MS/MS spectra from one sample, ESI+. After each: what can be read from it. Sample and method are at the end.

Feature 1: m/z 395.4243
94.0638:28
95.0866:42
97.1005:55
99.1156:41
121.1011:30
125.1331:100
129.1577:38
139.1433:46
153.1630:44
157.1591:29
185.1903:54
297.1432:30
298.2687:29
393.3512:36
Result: Ion formula probably C27H55O+. This scan alone may not settle the call. Much of the strong signal is not assigned to this ion. RT 9.1 min.

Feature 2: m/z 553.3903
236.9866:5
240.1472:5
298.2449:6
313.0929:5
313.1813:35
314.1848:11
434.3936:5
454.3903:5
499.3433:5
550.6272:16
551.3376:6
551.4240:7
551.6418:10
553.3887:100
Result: Ion formula probably C33H54NaO5+. This scan alone may not settle the call. RT 9.1 min.

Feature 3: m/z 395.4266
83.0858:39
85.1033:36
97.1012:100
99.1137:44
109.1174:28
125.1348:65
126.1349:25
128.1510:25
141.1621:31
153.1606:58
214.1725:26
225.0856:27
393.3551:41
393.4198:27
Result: Ion formula probably C27H55O+. This scan alone may not settle the call. Much of the strong signal is not assigned to this ion. RT 9.1 min.

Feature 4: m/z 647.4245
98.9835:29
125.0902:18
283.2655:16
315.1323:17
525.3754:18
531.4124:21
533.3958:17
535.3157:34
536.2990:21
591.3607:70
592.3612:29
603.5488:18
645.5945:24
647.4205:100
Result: Mass differences fit C4H8 to 591.3607. RT 9.2 min.

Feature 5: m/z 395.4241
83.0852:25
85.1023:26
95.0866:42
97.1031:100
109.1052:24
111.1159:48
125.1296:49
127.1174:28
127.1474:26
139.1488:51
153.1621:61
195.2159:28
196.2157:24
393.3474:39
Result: Ion formula probably C27H55O+. This scan alone may not settle the call. Much of the strong signal is not assigned to this ion. RT 9.1 min.

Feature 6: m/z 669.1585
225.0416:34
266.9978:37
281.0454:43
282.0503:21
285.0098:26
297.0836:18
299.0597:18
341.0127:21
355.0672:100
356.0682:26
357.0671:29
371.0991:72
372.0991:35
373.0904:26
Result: Likely siloxane background ion. RT 9.0 min.

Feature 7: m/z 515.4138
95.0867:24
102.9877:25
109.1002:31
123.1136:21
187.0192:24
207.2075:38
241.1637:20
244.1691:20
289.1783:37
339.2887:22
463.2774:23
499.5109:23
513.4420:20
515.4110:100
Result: Ion formula probably C30H59O4S+. RT 9.1 min.

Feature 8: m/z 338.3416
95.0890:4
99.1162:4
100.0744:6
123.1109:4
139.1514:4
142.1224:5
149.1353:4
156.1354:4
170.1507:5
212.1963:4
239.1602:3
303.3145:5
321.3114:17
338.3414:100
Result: Ion formula probably C22H44NO+. RT 9.1 min.

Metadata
Organism: Homo sapiens
Mass spectrometer: maXis
Preparation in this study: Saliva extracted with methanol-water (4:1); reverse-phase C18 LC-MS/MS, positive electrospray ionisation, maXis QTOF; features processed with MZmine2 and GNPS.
Dentition stage: Mixed
Extract: methanol-water (4:1)
Clinical group: healthy, caries free
Method: C18 reverse phase, ESI positive, maXis
Material: saliva
Dataset: Children Saliva
Repository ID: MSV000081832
